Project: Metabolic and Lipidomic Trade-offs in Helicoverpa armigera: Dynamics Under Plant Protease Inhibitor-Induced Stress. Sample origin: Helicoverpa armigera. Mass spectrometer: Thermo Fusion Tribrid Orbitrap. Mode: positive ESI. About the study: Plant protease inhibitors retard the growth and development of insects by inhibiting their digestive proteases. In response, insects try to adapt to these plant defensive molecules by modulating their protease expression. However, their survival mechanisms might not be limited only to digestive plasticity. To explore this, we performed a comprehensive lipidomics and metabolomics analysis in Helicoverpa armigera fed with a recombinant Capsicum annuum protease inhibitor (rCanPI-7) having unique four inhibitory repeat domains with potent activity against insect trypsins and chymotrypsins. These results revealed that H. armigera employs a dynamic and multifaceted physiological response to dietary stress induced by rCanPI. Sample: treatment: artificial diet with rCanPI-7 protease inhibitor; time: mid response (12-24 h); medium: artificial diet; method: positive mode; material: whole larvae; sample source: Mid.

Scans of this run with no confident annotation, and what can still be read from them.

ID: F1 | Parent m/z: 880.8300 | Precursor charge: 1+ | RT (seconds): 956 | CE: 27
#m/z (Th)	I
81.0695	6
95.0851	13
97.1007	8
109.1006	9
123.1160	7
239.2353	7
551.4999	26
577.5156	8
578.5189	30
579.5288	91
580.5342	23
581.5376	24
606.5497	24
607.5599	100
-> Ion formula probably C55H108NO6+. What was isolated is the M+2 isotope of that ion.

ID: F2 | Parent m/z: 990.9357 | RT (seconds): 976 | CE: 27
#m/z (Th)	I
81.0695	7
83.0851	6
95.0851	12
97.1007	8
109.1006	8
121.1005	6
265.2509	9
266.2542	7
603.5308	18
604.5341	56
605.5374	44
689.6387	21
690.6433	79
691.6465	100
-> Ion formula probably C63H122NO6+. What was isolated is the M+2 isotope of that ion.

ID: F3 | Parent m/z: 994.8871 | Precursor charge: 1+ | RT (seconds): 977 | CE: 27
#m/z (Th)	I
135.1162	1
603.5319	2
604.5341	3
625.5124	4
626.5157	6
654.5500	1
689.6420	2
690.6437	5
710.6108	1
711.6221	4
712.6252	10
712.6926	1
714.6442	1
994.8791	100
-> Ion formula probably C63H118NaO6+.

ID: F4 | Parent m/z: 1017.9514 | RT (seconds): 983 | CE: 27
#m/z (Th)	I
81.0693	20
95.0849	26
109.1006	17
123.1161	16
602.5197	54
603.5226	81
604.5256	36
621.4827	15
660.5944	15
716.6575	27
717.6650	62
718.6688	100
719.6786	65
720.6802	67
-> Composition C65H126NO6+; not identified further. Likely class: Glycerolipids. What was isolated is the M+1 isotope of that ion.

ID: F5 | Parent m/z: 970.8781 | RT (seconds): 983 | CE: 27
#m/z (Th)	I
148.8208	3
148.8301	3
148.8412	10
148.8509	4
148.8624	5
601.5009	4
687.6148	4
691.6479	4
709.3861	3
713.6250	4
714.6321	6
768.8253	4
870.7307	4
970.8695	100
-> Composition C60H117NNaO6+; not identified further. Another ion of the same compound would help confirm this.

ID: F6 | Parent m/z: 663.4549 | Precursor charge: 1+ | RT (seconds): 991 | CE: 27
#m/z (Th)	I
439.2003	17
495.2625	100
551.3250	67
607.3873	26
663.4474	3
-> [M+H]+ of C42H63O4P; probably Tris(2,4-di-tert-butylphenyl)phosphate, CC(C)(C)c1ccc(OP(=O)(Oc2ccc(C(C)(C)C)cc2C(C)(C)C)Oc2ccc(C(C)(C)C)cc2C(C)(C)C)c(C(C)(C)C)c1 or a near isomer.
Chance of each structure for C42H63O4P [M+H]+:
  0.40 Tris(2,4-di-tert-butylphenyl)phosphate, CC(C)(C)c1ccc(OP(=O)(Oc2ccc(C(C)(C)C)cc2C(C)(C)C)Oc2ccc(C(C)(C)C)cc2C(C)(C)C)c(C(C)(C)C)c1
  0.04 tris(3,5-ditert-butylphenyl) phosphate, CC(C)(C)c1cc(OP(=O)(Oc2cc(C(C)(C)C)cc(C(C)(C)C)c2)Oc2cc(C(C)(C)C)cc(C(C)(C)C)c2)cc(C(C)(C)C)c1
  0.56 other
Peaks:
  439.2003 = C26H32O4P+
  495.2625 = C30H40O4P+
  551.3250 = C34H48O4P+
  607.3873 = C38H56O4P+ (C4H8 lost)
  663.4474 = C42H64O4P+ (precursor)

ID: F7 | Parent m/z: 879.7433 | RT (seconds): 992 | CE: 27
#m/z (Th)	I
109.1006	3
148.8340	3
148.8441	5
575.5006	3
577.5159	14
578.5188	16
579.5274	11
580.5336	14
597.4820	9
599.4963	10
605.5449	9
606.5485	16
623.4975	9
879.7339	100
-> Ion formula probably C57H99O6+. Another ion of the same compound would help confirm this.
Peaks:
  109.1006 = C8H13+
  575.5006 = C37H67O4+
  577.5159 = C37H69O4+
  579.5274 = C37H71O4+
  597.4820 = C39H65O4+
  599.4963 = C39H67O4+
  605.5449 = C39H73O4+
  623.4975 = C41H67O4+
  879.7339 = C57H99O6+ (precursor)

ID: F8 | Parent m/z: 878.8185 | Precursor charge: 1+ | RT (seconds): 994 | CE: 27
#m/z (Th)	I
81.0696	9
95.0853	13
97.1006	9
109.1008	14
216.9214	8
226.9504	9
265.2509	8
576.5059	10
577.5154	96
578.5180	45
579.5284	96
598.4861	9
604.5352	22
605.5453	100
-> Composition C55H108NO6+; not identified further. Likely class: Glycerolipids. A better scan would help confirm this.
Peaks:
  81.0696 = C6H9+
  95.0853 = C7H11+
  97.1006 = C7H13+
  109.1008 = C8H13+
  265.2509 = C18H33O+
  577.5154 = C37H69O4+
  579.5284 = C37H71O4+
  605.5453 = C39H73O4+

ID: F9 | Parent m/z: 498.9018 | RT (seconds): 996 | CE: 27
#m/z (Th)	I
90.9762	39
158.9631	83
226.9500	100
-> Probably not a sample metabolite as such: salt cluster ion, C7H3O10F6Na6+.

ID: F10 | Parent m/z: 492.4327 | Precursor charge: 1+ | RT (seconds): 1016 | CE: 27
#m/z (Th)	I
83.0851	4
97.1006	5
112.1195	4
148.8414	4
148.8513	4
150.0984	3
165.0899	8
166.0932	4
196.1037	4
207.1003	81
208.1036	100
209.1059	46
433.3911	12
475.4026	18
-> Ion formula probably C31H56NO3+. What was isolated is the M+2 isotope of that ion.

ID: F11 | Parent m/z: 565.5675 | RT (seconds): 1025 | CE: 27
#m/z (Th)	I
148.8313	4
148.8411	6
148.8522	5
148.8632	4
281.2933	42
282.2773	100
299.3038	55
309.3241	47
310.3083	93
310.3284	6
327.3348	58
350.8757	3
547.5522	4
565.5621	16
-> Tentatively N-[2-(hexadecanoylamino)ethyl]octadecanamide, CCCCCCCCCCCCCCCCCC(=O)NCCNC(=O)CCCCCCCCCCCCCCC or a related isomer (C36H72N2O2, [M+H]+).
Chance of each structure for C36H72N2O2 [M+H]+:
  0.64 N-[2-(hexadecanoylamino)ethyl]octadecanamide, CCCCCCCCCCCCCCCCCC(=O)NCCNC(=O)CCCCCCCCCCCCCCC
  0.36 other
Peaks:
  281.2933 = C18H37N2+
  282.2773 = C18H36NO+
  299.3038 = C18H39N2O+
  309.3241 = C20H41N2+
  310.3083 = C20H40NO+
  327.3348 = C20H43N2O+
  565.5621 = C36H73N2O2+ (precursor)

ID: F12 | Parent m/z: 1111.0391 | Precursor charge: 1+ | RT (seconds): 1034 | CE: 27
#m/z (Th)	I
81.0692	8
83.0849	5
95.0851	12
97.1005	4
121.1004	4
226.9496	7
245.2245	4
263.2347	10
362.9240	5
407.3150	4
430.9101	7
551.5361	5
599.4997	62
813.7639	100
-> Ion formula probably C72H136NO6+.
Peaks:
  81.0692 = C6H9+
  83.0849 = C6H11+
  95.0851 = C7H11+
  121.1004 = C9H13+
  245.2245 = C18H29+
  263.2347 = C18H31O+
  813.7639 = C54H101O4+

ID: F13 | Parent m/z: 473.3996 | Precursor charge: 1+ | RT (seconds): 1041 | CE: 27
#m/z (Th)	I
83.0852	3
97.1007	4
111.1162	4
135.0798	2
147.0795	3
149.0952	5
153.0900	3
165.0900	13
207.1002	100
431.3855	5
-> [M+H]+ of C31H52O3; probably alpha-TOCHOPHERYL ACETATE, CC(=O)Oc1c(C)c(C)c2c(c1C)CCC(C)(CCCC(C)CCCC(C)CCCC(C)C)O2 or a near isomer.
Chance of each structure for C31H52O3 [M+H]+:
  0.70 alpha-TOCHOPHERYL ACETATE, CC(=O)Oc1c(C)c(C)c2c(c1C)CCC(C)(CCCC(C)CCCC(C)CCCC(C)C)O2
  0.30 other
Peaks:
  97.1007 = C7H13+
  111.1162 = C8H15+
  149.0952 = C10H13O+
  165.0900 = C10H13O2+
  207.1002 = C12H15O3+
  431.3855 = C29H51O2+ (C2H2O lost)

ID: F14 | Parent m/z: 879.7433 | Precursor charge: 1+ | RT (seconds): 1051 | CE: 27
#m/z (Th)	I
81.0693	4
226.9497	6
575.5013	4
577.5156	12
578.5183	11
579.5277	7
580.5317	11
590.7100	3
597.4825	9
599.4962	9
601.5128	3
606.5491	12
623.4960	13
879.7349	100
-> Likely formula C55H100O6 ([M+Na]+, ion C55H100NaO6+). A better scan would help confirm this.
Peaks:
  81.0693 = C6H9+
  623.4960 = C39H68NaO4+
  879.7349 = C55H100NaO6+ (precursor)

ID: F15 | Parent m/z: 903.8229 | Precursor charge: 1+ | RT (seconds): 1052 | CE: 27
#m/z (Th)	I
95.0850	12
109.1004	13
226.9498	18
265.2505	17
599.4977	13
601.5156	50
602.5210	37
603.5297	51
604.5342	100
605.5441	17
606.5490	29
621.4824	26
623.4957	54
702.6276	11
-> Composition C57H108NO6+; not identified further. Likely class: Glycerolipids. What was isolated is the M+1 isotope of that ion. The spectrum may be mixed.

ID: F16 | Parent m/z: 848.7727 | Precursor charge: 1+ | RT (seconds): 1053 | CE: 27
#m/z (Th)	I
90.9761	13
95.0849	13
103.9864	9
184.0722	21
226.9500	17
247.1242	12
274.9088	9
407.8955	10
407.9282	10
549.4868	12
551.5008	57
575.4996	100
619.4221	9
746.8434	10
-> Likely formula C53H98O6 ([M+NH4]+, ion C53H102NO6+). A better scan would help confirm this.
Peaks:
  95.0849 = C7H11+
  549.4868 = C35H65O4+
  551.5008 = C35H67O4+
  575.4996 = C37H67O4+

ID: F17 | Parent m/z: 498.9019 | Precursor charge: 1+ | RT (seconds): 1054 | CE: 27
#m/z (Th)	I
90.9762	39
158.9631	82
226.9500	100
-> Probably not a sample metabolite as such: salt cluster ion, C7H3O10F6Na6+.

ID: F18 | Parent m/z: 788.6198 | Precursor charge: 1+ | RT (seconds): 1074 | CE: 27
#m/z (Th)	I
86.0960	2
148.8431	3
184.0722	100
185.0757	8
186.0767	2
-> Likely formula C44H86NO8P ([M+H]+, ion C44H87NO8P+). Likely class: Glycerophospholipids. A better scan would help confirm this.
Peaks:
  184.0722 = C5H15NO4P+

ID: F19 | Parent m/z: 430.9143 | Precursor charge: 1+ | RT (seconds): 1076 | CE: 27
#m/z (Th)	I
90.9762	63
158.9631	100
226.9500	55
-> Reads as inorganic or metal-containing ion.
